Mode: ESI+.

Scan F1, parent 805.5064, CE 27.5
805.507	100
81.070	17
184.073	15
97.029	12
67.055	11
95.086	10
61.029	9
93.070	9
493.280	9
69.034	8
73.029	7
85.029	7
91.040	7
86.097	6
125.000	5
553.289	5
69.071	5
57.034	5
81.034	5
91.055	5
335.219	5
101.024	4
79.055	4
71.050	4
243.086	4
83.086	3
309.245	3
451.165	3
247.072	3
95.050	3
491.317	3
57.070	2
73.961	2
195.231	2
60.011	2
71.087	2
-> Low-mass fragments fit 101.024 C4H5O3+, 97.029 C5H5O2+, 95.086 C7H11+, 95.050 C6H7O+, 93.070 C7H9+, 91.055 C7H7+, 91.040 C3H7O3+, 86.097 C5H12N+, 85.029 C4H5O2+, 81.070 C6H9+, 81.034 C5H5O+, 79.055 C6H7+, 71.050 C4H7O+, 69.034 C4H5O+, 67.055 C5H7+, 57.070 C4H9+.

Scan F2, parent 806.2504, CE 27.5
138.055	100	C7H8NO2+
186.076	22	C8H12NO4+
168.065	19	C8H10NO3+
96.045	17	C5H6NO+
144.066	14	C6H10NO3+
126.055	12	C6H8NO2+
98.061	9	C5H8NO+
402.248	7
97.029	7	C5H5O2+
84.045	4	C4H6NO+
204.087	3
81.034	3
186.060	3
69.034	3
60.045	2
99.044	2
170.934	2
191.065	2
684.145	2
86.097	2
-> Best ion formula, uncertain: C37H44NO19+. (p = 0.83).

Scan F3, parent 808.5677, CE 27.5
184.073	100	C5H15NO4P+
86.097	42	C5H12N+
125.000	23	C2H6O4P+
60.082	9	C3H10N+
71.074	4
67.055	4
104.107	4
808.560	3
98.985	2
385.713	2
735.128	2
274.062	2
245.159	2
-> [M+H]+ of C42H82NO11P; a weak lead is CCCCCCCCCCCCCCCC(=O)OCC(COP(=O)([O-])OCC[N+](C)(C)C)OC(=O)CCCCCCCC1OOC(CCCCCCCC)O1 or something close to it. (p = 0.53).
Ranked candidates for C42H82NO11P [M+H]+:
  0.33 CCCCCCCCCCCCCCCC(=O)OCC(COP(=O)([O-])OCC[N+](C)(C)C)OC(=O)CCCCCCCC1OOC(CCCCCCCC)O1
  0.67 none of these

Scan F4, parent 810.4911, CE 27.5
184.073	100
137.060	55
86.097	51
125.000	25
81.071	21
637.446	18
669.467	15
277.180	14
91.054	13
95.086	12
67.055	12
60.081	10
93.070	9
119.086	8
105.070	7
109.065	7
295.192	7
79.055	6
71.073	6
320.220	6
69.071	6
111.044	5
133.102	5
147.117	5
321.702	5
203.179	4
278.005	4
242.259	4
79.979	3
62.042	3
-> Low-mass fragments fit 133.102 C10H13+, 119.086 C9H11+, 111.044 C6H7O2+, 109.065 C7H9O+, 105.070 C8H9+, 95.086 C7H11+, 93.070 C7H9+, 91.054 C7H7+, 86.097 C5H12N+, 81.071 C6H9+, 79.055 C6H7+, 69.071 C5H9+, 67.055 C5H7+.

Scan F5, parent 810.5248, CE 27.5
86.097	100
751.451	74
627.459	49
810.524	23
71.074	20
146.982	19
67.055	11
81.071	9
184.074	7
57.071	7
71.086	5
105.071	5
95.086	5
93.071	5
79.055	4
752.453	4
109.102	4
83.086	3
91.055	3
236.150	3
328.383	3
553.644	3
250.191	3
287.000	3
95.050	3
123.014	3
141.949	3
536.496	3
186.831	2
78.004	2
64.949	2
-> Low-mass fragments fit 105.071 C8H9+, 95.086 C7H11+, 86.097 C5H12N+.

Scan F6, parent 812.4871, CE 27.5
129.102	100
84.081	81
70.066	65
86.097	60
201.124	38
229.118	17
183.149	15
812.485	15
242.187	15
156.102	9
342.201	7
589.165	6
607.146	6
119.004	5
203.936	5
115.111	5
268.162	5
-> Low-mass fragments fit 156.102 C8H14NO2+, 129.102 C6H13N2O+, 86.097 C5H12N+, 84.081 C5H10N+.

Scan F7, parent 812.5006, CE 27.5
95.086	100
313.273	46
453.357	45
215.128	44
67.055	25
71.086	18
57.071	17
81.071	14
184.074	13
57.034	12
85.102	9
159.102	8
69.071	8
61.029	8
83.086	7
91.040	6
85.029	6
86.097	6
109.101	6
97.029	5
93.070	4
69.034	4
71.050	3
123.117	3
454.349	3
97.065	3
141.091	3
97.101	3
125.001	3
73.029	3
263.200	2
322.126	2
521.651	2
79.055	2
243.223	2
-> Low-mass fragments fit 159.102 C8H15O3+, 109.101 C8H13+, 95.086 C7H11+, 91.040 C3H7O3+, 86.097 C5H12N+, 85.102 C6H13+, 85.029 C4H5O2+, 83.086 C6H11+, 81.071 C6H9+, 71.086 C5H11+, 69.071 C5H9+.

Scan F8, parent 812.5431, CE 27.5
184.073	100	C5H15NO4P+
86.097	43	C5H12N+
125.000	23	C2H6O4P+
60.082	8	C3H10N+
71.074	5
776.522	4	C44H75NO8P+ (loss of 2 H2O)
98.985	3
104.107	3
67.055	2
-> Ion C44H79NO10P+, likely [M+H]+ of C44H78NO10P; structure open. Likely class: Glycerophospholipids. (p = 0.72).

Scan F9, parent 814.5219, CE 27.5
184.073	100	C5H15NO4P+
86.097	44	C5H12N+
125.000	22	C2H6O4P+
60.082	10	C3H10N+
71.074	5
98.984	4
67.055	4
814.520	3	precursor
104.107	3
81.071	2
-> Best ion formula, uncertain: C43H77NO11P+. Likely class: Glycerophospholipids. (p = 0.68).

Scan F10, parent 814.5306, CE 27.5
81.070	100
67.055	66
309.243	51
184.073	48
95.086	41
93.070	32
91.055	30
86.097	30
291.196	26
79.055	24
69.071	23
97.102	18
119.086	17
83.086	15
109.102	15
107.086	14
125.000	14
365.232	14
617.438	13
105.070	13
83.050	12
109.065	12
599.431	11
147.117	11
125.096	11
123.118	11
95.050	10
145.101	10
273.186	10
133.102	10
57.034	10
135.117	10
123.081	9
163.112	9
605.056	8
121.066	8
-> Low-mass fragments fit 163.112 C11H15O+, 147.117 C11H15+, 145.101 C11H13+, 135.117 C10H15+, 133.102 C10H13+, 125.096 C8H13O+, 123.081 C8H11O+, 121.066 C8H9O+, 119.086 C9H11+, 109.102 C8H13+, 109.065 C7H9O+, 107.086 C8H11+, 105.070 C8H9+, 97.102 C7H13+, 95.086 C7H11+, 95.050 C6H7O+, 93.070 C7H9+, 91.055 C7H7+, 86.097 C5H12N+, 83.086 C6H11+, 81.070 C6H9+, 79.055 C6H7+.

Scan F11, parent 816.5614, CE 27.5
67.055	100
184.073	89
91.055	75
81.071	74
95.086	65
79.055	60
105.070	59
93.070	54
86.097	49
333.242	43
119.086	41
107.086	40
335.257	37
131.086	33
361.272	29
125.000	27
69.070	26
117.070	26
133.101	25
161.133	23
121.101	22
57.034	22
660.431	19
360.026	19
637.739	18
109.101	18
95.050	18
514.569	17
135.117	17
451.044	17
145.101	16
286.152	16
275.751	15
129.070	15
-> Low-mass fragments fit 161.133 C12H17+, 145.101 C11H13+, 135.117 C10H15+, 133.101 C10H13+, 131.086 C10H11+, 129.070 C10H9+, 119.086 C9H11+, 117.070 C9H9+, 109.101 C8H13+, 107.086 C8H11+, 105.070 C8H9+, 95.086 C7H11+, 93.070 C7H9+, 91.055 C7H7+, 86.097 C5H12N+, 79.055 C6H7+, 69.070 C5H9+.

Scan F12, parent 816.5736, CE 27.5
184.073	100	C5H15NO4P+
86.097	39	C5H12N+
125.000	18	C2H6O4P+
60.082	10	C3H10N+
71.074	5
98.985	4	H4O4P+
104.107	3
673.518	3
739.775	3
67.055	3
145.170	3
737.823	3
60.052	2
-> Best ion formula, uncertain: C44H83NO10P+. (p = 0.81).

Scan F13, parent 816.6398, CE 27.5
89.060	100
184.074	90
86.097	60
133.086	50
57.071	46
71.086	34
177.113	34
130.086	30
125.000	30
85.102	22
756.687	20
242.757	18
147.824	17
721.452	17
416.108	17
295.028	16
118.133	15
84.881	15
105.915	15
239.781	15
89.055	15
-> Low-mass fragments fit 133.086 C6H13O3+, 130.086 C6H12NO2+, 89.060 C4H9O2+, 86.097 C5H12N+, 85.102 C6H13+.

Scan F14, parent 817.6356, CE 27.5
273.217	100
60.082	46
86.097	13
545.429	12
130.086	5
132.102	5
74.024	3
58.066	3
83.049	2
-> Low-mass fragments fit 130.086 C6H12NO2+, 86.097 C5H12N+.

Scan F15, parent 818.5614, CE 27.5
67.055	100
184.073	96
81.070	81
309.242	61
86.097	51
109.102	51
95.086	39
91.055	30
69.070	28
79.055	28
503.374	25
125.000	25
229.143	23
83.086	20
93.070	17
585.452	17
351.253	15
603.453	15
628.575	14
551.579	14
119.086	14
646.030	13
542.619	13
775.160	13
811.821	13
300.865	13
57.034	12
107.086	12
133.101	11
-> Low-mass fragments fit 133.101 C10H13+, 119.086 C9H11+, 109.102 C8H13+, 107.086 C8H11+, 95.086 C7H11+, 93.070 C7H9+, 91.055 C7H7+, 86.097 C5H12N+, 83.086 C6H11+, 81.070 C6H9+, 79.055 C6H7+, 69.070 C5H9+.

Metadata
Species named by the depositors: Physcomitrium patens
Instrument: Q Exactive
Data set: Reference metabolome of Physcomitrium patens, several tissues, redundant spectra removed
